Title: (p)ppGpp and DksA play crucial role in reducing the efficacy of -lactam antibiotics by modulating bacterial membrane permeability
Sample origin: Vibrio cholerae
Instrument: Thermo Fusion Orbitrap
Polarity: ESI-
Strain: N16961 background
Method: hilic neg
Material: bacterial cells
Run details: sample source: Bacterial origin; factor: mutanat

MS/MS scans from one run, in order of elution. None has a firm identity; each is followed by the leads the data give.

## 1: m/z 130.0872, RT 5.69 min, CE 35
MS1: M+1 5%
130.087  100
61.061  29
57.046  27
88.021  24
Ion formula probably C6H12NO2-.

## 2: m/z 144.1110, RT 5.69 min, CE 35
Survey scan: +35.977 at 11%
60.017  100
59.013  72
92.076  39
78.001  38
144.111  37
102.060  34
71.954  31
Ion formula C8H15O2-; adduct and structure open. The selected precursor is its M+1 isotope peak.

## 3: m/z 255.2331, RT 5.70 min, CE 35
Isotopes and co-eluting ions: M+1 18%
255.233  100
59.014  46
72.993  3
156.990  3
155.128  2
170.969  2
C16H31O2-; most likely C16H32O2 as [M-H]-. No structure assigned. A better scan would help confirm this. (p = 0.86).
Annotated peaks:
59.014 C2H3O2-
255.233 C16H31O2- (precursor)
Structure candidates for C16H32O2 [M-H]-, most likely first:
Tetradecyl acetate, CCCCCCCCCCCCCCOC(C)=O (0.11)
tetradecan-2-yl acetate, CCCCCCCCCCCCC(C)OC(C)=O (0.03)
none of these (0.86)
